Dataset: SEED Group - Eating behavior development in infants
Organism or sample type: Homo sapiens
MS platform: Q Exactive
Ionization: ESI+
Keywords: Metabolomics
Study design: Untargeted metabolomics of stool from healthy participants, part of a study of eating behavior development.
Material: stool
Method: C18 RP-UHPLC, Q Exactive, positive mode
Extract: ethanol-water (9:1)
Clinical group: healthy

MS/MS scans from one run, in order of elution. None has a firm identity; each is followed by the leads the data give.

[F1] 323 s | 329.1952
m_z=149.1325 i=100 label=C11H17+
m_z=93.0698 i=74 label=C7H9+
m_z=107.0855 i=71 label=C8H11+
m_z=81.0700 i=42 label=C6H9+
m_z=121.1011 i=34 label=C9H13+
m_z=79.0543 i=29 label=C6H7+
m_z=67.0545 i=17 label=C5H7+
m_z=95.0855 i=15 label=C7H11+
m_z=83.0856 i=9 label=C6H11+
m_z=69.0701 i=8 label=C5H9+
m_z=85.0648 i=8 label=C5H9O+
m_z=150.1359 i=6
m_z=55.0547 i=5 label=C4H7+
m_z=91.0541 i=5 label=C7H7+
Identity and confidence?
C17H29O6+; most likely C17H28O6 as [M+H]+. No structure assigned. Likely class: Carboxylic acids and derivatives.

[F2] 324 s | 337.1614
m_z=337.1615 i=100 label=C16H26NaO6+ precursor
m_z=277.1407 i=50 label=C14H22NaO4+ loss of C2H4O2
m_z=135.1168 i=12 label=C10H15+
m_z=93.0698 i=10 label=C7H9+
m_z=153.1273 i=10 label=C10H17O+
m_z=107.0854 i=9 label=C8H11+
m_z=171.1381 i=6 label=C10H19O2+
m_z=79.0543 i=5 label=C6H7+
m_z=277.1749 i=4
m_z=278.1430 i=4
m_z=217.1202 i=4 label=C12H18NaO2+
m_z=149.0233 i=3 label=C8H5O3+
m_z=95.0853 i=3 label=C7H11+
m_z=69.0701 i=3 label=C5H9+
What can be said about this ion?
C16H26NaO6+; most likely C16H26O6 as [M+Na]+. No structure assigned.
Structure candidates for C16H26O6 [M+Na]+, most likely first: CC(=O)OCC(C)C1CC(OC(C)=O)C(C)C1COC(C)=O, p=24%; CC(=O)OCC1(C)CCCC(OC(C)=O)C1(C)COC(C)=O, p=11%; CC(=O)OC1CC(C)(C(C)C)CC(OC(C)=O)C1OC(C)=O, p=8%; CC(=O)OCC(OC(C)=O)C(C)(C)C(C=C(C)C)OC(C)=O, p=8%; something else, p=49%

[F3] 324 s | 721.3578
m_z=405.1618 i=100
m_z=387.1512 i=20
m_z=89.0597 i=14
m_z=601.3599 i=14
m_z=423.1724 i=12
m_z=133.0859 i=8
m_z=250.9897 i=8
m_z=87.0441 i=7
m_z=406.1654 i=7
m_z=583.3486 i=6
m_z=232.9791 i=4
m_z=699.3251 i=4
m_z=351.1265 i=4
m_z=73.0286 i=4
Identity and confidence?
Low-mass fragments fit 89.0597 C4H9O2+, 87.0441 C4H7O2+.

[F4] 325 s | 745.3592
m_z=405.1618 i=100
m_z=357.1472 i=67 label=C24H21O3+
m_z=387.1508 i=22 label=C14H27O12+
m_z=89.0597 i=14 label=C4H9O2+
m_z=423.1718 i=12 label=C14H31O14+
m_z=601.3608 i=11 label=C31H53O11+
m_z=406.1650 i=9
m_z=250.9897 i=9
m_z=133.0860 i=7
m_z=87.0440 i=6 label=C4H7O2+
m_z=358.1504 i=5
m_z=232.9791 i=4
m_z=583.3501 i=4 label=C31H51O10+
m_z=411.1981 i=4
Annotation?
Best ion formula, uncertain: C36H57O16+. A better scan would help confirm this.

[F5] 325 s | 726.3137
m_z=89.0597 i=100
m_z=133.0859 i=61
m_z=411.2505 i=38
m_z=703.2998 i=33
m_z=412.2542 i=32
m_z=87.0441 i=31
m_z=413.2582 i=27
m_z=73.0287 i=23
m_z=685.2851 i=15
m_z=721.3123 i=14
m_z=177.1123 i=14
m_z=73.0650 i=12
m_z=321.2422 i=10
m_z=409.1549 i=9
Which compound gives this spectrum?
Low-mass fragments fit 89.0597 C4H9O2+, 87.0441 C4H7O2+, 73.0650 C4H9O+, 73.0287 C3H5O2+. Often a marker: 89.0597 (polyethylene glycol unit); isomers are possible.

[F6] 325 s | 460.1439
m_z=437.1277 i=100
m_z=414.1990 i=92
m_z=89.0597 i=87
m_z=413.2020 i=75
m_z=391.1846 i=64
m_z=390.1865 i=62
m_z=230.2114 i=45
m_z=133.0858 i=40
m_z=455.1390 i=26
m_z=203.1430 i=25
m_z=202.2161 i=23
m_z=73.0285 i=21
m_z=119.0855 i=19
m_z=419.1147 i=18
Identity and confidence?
Low-mass fragments fit 119.0855 C9H11+, 89.0597 C4H9O2+, 73.0285 C3H5O2+. Often a marker: 89.0597 (polyethylene glycol unit); isomers are possible.

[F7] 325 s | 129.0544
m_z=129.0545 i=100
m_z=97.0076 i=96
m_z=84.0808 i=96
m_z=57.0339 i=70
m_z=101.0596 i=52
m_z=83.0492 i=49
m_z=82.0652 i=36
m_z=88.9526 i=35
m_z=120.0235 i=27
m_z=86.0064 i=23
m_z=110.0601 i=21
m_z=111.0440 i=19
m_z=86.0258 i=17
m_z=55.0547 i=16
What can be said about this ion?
Losses from the precursor: H2O to 111.0440, CO to 101.0596, CH2O2 to 83.0492, C2H2O3 to 55.0547. Low-mass fragments fit 83.0492 C5H7O+, 57.0339 C3H5O+, 55.0547 C4H7+.

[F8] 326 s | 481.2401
m_z=481.2436 i=100 label=C23H38NaO9+ precursor
m_z=421.2210 i=81
m_z=361.1985 i=63 label=C19H30NaO5+
m_z=406.1650 i=38
m_z=89.0597 i=30 label=C4H9O2+
m_z=161.1324 i=29 label=C12H17+
m_z=301.1766 i=25 label=C17H26NaO3+
m_z=407.1578 i=24
m_z=119.0853 i=20 label=C9H11+
m_z=107.0856 i=18 label=C8H11+
m_z=81.0699 i=18 label=C6H9+
m_z=93.0698 i=18 label=C7H9+
m_z=95.0853 i=18 label=C7H11+
m_z=147.1166 i=17 label=C11H15+
Best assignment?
Best ion formula, uncertain: C23H38NaO9+.

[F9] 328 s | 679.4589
m_z=679.4604 i=100 label=C33H68NaO12+ precursor
m_z=89.0597 i=34 label=C4H9O2+ from *COC(C)CO
m_z=133.0859 i=16
m_z=87.0441 i=10 label=C4H7O2+
m_z=73.0286 i=8 label=C3H5O2+
m_z=177.1123 i=6
m_z=59.0496 i=5 label=C3H7O+
m_z=73.0649 i=3 label=C4H9O+
m_z=387.1506 i=3
m_z=405.1615 i=3
m_z=80.0546 i=2
m_z=447.3474 i=2
m_z=102.0673 i=2
m_z=85.0647 i=2 label=C5H9O+
What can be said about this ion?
Likely PPG (11), CC(O)COC(C)COC(C)COC(C)COC(C)COC(C)COC(C)COC(C)COC(C)COC(C)COC(C)CO (C33H68O12, [M+Na]+). Likely class: Organooxygen compounds. This ion alone may not settle the call.

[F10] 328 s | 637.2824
m_z=89.0597 i=100 label=C4H9O2+
m_z=133.0857 i=47
m_z=637.2821 i=45 label=C30H46NaO13+ precursor
m_z=171.1167 i=36 label=C13H15+
m_z=87.0440 i=35 label=C4H7O2+
m_z=143.0854 i=31 label=C11H11+
m_z=577.2612 i=31 label=C28H42NaO11+ loss of C2H4O2
m_z=255.1740 i=29 label=C18H23O+
m_z=129.0698 i=26 label=C10H9+
m_z=73.0286 i=25 label=C3H5O2+
m_z=199.1480 i=24 label=C15H19+
m_z=145.1012 i=24 label=C11H13+
m_z=133.1011 i=22
m_z=131.0856 i=20 label=C10H11+
Best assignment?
C30H46NaO13+; most likely C30H46O13 as [M+Na]+. No structure assigned. This ion alone may not settle the call.

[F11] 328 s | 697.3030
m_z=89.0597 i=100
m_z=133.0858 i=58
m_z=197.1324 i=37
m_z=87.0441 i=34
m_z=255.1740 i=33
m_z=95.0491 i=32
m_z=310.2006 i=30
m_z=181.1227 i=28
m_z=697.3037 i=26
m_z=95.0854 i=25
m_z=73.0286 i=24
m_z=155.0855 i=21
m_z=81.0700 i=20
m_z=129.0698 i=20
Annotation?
Low-mass fragments fit 155.0855 C12H11+, 129.0698 C10H9+, 95.0854 C7H11+, 89.0597 C4H9O2+, 87.0441 C4H7O2+, 81.0700 C6H9+, 73.0286 C3H5O2+. Often a marker: 89.0597 (polyethylene glycol unit); isomers are possible. Candidate ion formulas, none certain: C29H49N2O17+, score 0.29.

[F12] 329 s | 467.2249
m_z=467.2250 i=100 label=C22H36NaO9+ precursor
m_z=407.2037 i=67 label=C20H32NaO7+ loss of C2H4O2
m_z=347.1827 i=50 label=C18H28NaO5+
m_z=205.1587 i=30 label=C14H21O+
m_z=420.1712 i=23
m_z=265.1793 i=23 label=C16H25O3+
m_z=287.1610 i=22 label=C16H24NaO3+
m_z=107.0855 i=18 label=C8H11+
m_z=83.0492 i=16 label=C5H7O+
m_z=421.1670 i=14
m_z=187.1479 i=13 label=C14H19+
m_z=147.1169 i=9 label=C11H15+
m_z=145.1010 i=9 label=C11H13+
m_z=89.0597 i=8 label=C4H9O2+
What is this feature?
C22H36NaO9+; most likely C22H36O9 as [M+Na]+. No structure assigned.

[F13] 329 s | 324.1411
m_z=263.1612 i=100
m_z=155.0314 i=76 label=C5H8NaO4+
m_z=123.1167 i=51 label=C9H15+
m_z=277.1403 i=45
m_z=264.1645 i=34
m_z=81.0700 i=24 label=C6H9+
m_z=324.1412 i=20 label=C14H23NNaO6+ precursor
m_z=181.1587 i=20 label=C12H21O+
m_z=107.0853 i=12 label=C8H11+
m_z=115.0389 i=10 label=C5H7O3+
m_z=95.0854 i=9 label=C7H11+
m_z=265.1407 i=7 label=C13H22NaO4+ loss of CHNO2
m_z=203.1409 i=7 label=C12H20NaO+
m_z=121.1012 i=6 label=C9H13+
Which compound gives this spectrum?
Best ion formula, uncertain: C14H23NNaO6+. This ion alone may not settle the call.

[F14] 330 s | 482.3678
m_z=57.0339 i=100 label=C3H5O+
m_z=157.1223 i=45 label=C9H17O2+
m_z=59.0495 i=29 label=C3H7O+
m_z=99.0803 i=19 label=C6H11O+
m_z=115.0752 i=16 label=C6H11O2+
m_z=117.0909 i=8 label=C6H13O2+
m_z=81.0700 i=7 label=C6H9+
m_z=253.2157 i=6 label=C16H29O2+
m_z=101.0961 i=5 label=C6H13O+
m_z=97.0647 i=4
m_z=175.1329 i=4
m_z=215.1639 i=4
m_z=447.3467 i=3
Annotation?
C24H52NO8+; most likely C24H48O8 as [M+NH4]+. No structure assigned. Likely class: Organooxygen compounds.
Structure candidates for C24H48O8 [M+NH4]+, most likely first: C=CCOCC(C)OCC(C)OCC(C)OCC(C)OCC(C)OCC(C)OCC(C)O (in silico), p=22%; something else, p=78%

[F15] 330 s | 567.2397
m_z=89.0597 i=100 label=C4H9O2+
m_z=567.2381 i=69 label=C26H40NaO12+ precursor
m_z=133.0858 i=51
m_z=87.0441 i=36 label=C4H7O2+
m_z=507.2129 i=35
m_z=185.1323 i=30 label=C14H17+
m_z=145.1010 i=25 label=C11H13+
m_z=267.1353 i=24 label=C16H20NaO2+
m_z=447.1940 i=23
m_z=73.0286 i=23 label=C3H5O2+
m_z=327.1569 i=22 label=C18H24NaO4+
m_z=143.0854 i=19 label=C11H11+
m_z=387.1761 i=18 label=C20H28NaO6+
m_z=177.1118 i=18
Identity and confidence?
Best ion formula, uncertain: C26H40NaO12+.

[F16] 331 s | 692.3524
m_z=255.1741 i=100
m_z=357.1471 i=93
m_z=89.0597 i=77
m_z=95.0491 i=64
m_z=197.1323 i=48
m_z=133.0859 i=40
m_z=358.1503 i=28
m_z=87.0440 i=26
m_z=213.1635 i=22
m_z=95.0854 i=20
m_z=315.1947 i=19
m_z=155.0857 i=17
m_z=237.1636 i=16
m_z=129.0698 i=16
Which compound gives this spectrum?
Low-mass fragments fit 155.0857 C12H11+, 129.0698 C10H9+, 95.0854 C7H11+, 89.0597 C4H9O2+, 87.0440 C4H7O2+. Often a marker: 89.0597 (polyethylene glycol unit); isomers are possible.

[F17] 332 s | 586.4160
m_z=59.0496 i=100 label=C3H7O+
m_z=89.0597 i=54 label=C4H9O2+
m_z=87.0441 i=50 label=C4H7O2+
m_z=117.0909 i=34 label=C6H13O2+
m_z=133.0858 i=27
m_z=73.0286 i=13 label=C3H5O2+
m_z=175.1327 i=10 label=C9H19O3+
m_z=177.1120 i=10
m_z=57.0340 i=10 label=C3H5O+
m_z=73.0650 i=5 label=C4H9O+
m_z=102.0674 i=5
m_z=447.3457 i=5
m_z=197.1531 i=4 label=C12H21O2+
m_z=85.0647 i=4 label=C5H9O+
Best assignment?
C28H60NO11+; most likely C28H56O11 as [M+NH4]+. No structure assigned. A better scan would help confirm this.

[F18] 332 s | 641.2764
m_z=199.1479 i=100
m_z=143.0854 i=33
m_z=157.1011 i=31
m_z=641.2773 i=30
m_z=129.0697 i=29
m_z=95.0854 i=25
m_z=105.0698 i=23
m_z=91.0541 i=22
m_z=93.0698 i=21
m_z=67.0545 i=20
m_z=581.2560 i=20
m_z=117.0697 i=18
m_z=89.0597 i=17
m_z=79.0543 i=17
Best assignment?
Losses from the precursor: C2H4O2 to 581.2560. Low-mass fragments fit 157.1011 C12H13+, 143.0854 C11H11+, 129.0697 C10H9+, 117.0697 C9H9+, 105.0698 C8H9+, 95.0854 C7H11+, 93.0698 C7H9+, 91.0541 C7H7+, 89.0597 C4H9O2+, 79.0543 C6H7+, 67.0545 C5H7+. Often a marker: 91.0541 (benzyl or tropylium), 89.0597 (polyethylene glycol unit); isomers are possible. Candidate ion formulas, none certain: C26H45N2O16+, score 0.46; C31H45O14+, score 0.16.

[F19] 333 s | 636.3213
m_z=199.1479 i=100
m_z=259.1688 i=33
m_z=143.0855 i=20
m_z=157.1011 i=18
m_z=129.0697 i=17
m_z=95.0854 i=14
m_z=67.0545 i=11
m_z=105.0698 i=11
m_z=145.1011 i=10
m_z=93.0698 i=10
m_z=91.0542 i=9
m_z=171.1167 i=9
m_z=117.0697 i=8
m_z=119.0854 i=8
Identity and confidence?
Candidate ion formulas, none certain: C29H50NO14+, score 0.64. The first would be C29H46O14 as [M+NH4]+. If C29H50NO14+: fragments: 259.1688 C17H23O2+, 199.1479 C15H19+, 171.1167 C13H15+, 157.1011 C12H13+, 145.1011 C11H13+, 143.0855 C11H11+, 129.0697 C10H9+, 119.0854 C9H11+, 117.0697 C9H9+, 105.0698 C8H9+, 95.0854 C7H11+, 93.0698 C7H9+, 91.0542 C7H7+, 67.0545 C5H7+.

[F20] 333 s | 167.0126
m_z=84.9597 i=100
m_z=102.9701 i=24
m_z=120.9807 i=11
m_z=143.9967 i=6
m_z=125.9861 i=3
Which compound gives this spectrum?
Likely calcium adduct ion: CaC5H7N2O2+.

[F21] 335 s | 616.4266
m_z=185.1535 i=100 label=C11H21O2+
m_z=89.0597 i=40 label=C4H9O2+
m_z=133.0859 i=20
m_z=87.0441 i=8 label=C4H7O2+
m_z=101.0597 i=8 label=C5H9O2+
m_z=177.1119 i=7
m_z=73.0286 i=6 label=C3H5O2+
m_z=186.1568 i=5
m_z=230.2479 i=4
m_z=59.0496 i=3
What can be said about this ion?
Tentatively CCCCCCCCC(=O)OCCOCCOCCOCCOCCOCCOCCOCCOCCOCCO (C29H58O12, [M+NH4]+). Likely class: Fatty Acyls.
Structure candidates for C29H58O12 [M+NH4]+, most likely first: CCCCCCCCC(=O)OCCOCCOCCOCCOCCOCCOCCOCCOCCOCCO, p=63%; something else, p=37%

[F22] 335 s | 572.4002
m_z=185.1536 i=100 label=C11H21O2+
m_z=89.0597 i=68 label=C4H9O2+
m_z=313.2729 i=50 label=C19H37O3+
m_z=133.0859 i=30
m_z=73.0650 i=27 label=C4H9O+
m_z=87.0441 i=21 label=C4H7O2+
m_z=95.0491 i=14 label=C6H7O+
m_z=155.0104 i=13
m_z=73.0286 i=12 label=C3H5O2+
m_z=177.1121 i=11
m_z=57.0703 i=11 label=C4H9+
m_z=59.0495 i=9 label=C3H7O+
m_z=95.0855 i=9 label=C7H11+
m_z=81.0700 i=8 label=C6H9+
What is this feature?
Tentatively CCCCCCCCC(=O)OCCOCCOCCOCCOCCOCCOCCOCCOCCO (C27H54O11, [M+NH4]+). Likely class: Fatty Acyls.
Structure candidates for C27H54O11 [M+NH4]+, most likely first: CCCCCCCCC(=O)OCCOCCOCCOCCOCCOCCOCCOCCOCCO, p=61%; something else, p=39%

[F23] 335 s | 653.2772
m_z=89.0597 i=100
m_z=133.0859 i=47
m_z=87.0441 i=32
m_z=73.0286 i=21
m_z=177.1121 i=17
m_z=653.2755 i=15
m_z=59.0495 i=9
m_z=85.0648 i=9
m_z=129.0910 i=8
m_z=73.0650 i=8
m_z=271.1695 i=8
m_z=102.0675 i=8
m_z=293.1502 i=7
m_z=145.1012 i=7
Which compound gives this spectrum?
Low-mass fragments fit 145.1012 C11H13+, 129.0910 C7H13O2+, 89.0597 C4H9O2+, 87.0441 C4H7O2+, 85.0648 C5H9O+, 73.0650 C4H9O+, 73.0286 C3H5O2+, 59.0495 C3H7O+. Often a marker: 89.0597 (polyethylene glycol unit); isomers are possible. Candidate ion formulas, none certain: C32H45O14+, score 0.23; C25H50O17P+, score 0.19; C27H45N2O16+, score 0.16.

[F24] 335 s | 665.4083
m_z=89.0597 i=100 label=C4H9O2+
m_z=133.0858 i=51
m_z=227.2004 i=37 label=C14H27O2+
m_z=87.0440 i=34 label=C4H7O2+
m_z=665.4092 i=23 label=C31H62NaO13+ precursor
m_z=177.1121 i=21
m_z=73.0286 i=21 label=C3H5O2+
m_z=59.0495 i=12 label=C3H7O+
m_z=73.0650 i=10 label=C4H9O+
m_z=102.0675 i=9
m_z=228.2041 i=8
m_z=85.0649 i=8 label=C5H9O+
m_z=80.0545 i=8
m_z=129.0908 i=7 label=C7H13O2+
Which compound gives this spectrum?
Tentatively CCCCCCCCC(=O)OCCOCCOCCOCCOCCOCCOCCOCCOCCOCCOCCO (C31H62O13, [M+Na]+). Likely class: Fatty Acyls. This ion alone may not settle the call.

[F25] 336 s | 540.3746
m_z=197.1534 i=100 label=C12H21O2+
m_z=241.1795 i=90 label=C14H25O3+
m_z=89.0597 i=63 label=C4H9O2+
m_z=133.0858 i=36
m_z=87.0440 i=14 label=C4H7O2+
m_z=161.1326 i=12 label=C12H17+
m_z=177.1120 i=10
m_z=153.1273 i=10 label=C10H17O+
m_z=95.0854 i=9 label=C7H11+
m_z=73.0286 i=9 label=C3H5O2+
m_z=127.0751 i=9 label=C7H11O2+
m_z=253.2161 i=9 label=C16H29O2+
m_z=69.0701 i=9 label=C5H9+
m_z=81.0700 i=7 label=C6H9+
What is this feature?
C26H54NO10+; most likely C26H50O10 as [M+NH4]+. No structure assigned.

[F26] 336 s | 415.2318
m_z=175.1481 i=100 label=C13H19+
m_z=119.0855 i=72 label=C9H11+
m_z=133.1011 i=62
m_z=105.0699 i=43 label=C8H9+
m_z=91.0542 i=32 label=C7H7+
m_z=95.0855 i=30 label=C7H11+
m_z=147.1168 i=29 label=C11H15+
m_z=93.0699 i=27 label=C7H9+
m_z=81.0700 i=27 label=C6H9+
m_z=89.0597 i=27 label=C4H9O2+
m_z=107.0855 i=22 label=C8H11+
m_z=79.0543 i=15 label=C6H7+
m_z=133.0862 i=12
m_z=121.1012 i=12 label=C9H13+
What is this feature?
C21H35O8+; most likely C21H34O8 as [M+H]+. No structure assigned.
Structure candidates for C21H34O8 [M+H]+, most likely first: CC(=O)OC(C)C=CC1=C(C)CC(OC2OC(CO)C(O)C(O)C2O)CC1(C)C (in silico), p=11%; something else, p=89%

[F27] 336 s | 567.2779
m_z=89.0597 i=100 label=C4H9O2+
m_z=567.2763 i=84 label=C27H44NaO11+ precursor
m_z=507.2589 i=56
m_z=133.0859 i=54
m_z=447.2377 i=46 label=C25H35O7+
m_z=187.1479 i=41 label=C14H19+
m_z=387.2150 i=38 label=C21H32NaO5+
m_z=87.0441 i=37 label=C4H7O2+
m_z=269.2108 i=37 label=C16H29O3+
m_z=145.1008 i=28 label=C11H13+
m_z=131.0854 i=26 label=C10H11+
m_z=81.0699 i=25 label=C6H9+
m_z=327.1916 i=24 label=C19H28NaO3+
m_z=73.0286 i=24 label=C3H5O2+
What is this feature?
C27H44NaO11+; most likely C27H44O11 as [M+Na]+. No structure assigned. This ion alone may not settle the call.

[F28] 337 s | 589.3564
m_z=89.0597 i=100 label=C4H9O2+
m_z=133.0859 i=52
m_z=87.0441 i=37 label=C4H7O2+
m_z=589.3559 i=33 label=C28H54NaO11+ precursor
m_z=73.0286 i=26 label=C3H5O2+
m_z=177.1121 i=16
m_z=59.0496 i=14 label=C3H7O+
m_z=273.1846 i=12 label=C18H25O2+
m_z=73.0651 i=9 label=C4H9O+
m_z=102.0676 i=9
m_z=95.0856 i=9 label=C7H11+
m_z=80.0546 i=8
m_z=81.0701 i=8 label=C6H9+
m_z=227.2009 i=7 label=C14H27O2+
Annotation?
C28H54NaO11+; most likely C28H54O11 as [M+Na]+. No structure assigned. This ion alone may not settle the call.

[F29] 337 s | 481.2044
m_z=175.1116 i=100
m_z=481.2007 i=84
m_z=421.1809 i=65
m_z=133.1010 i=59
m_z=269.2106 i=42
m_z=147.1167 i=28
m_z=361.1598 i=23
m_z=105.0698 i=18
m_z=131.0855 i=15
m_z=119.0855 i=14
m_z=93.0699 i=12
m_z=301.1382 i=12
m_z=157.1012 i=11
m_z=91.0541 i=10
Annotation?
Low-mass fragments fit 157.1012 C12H13+, 147.1167 C11H15+, 131.0855 C10H11+, 119.0855 C9H11+, 105.0698 C8H9+, 93.0699 C7H9+, 91.0541 C7H7+.
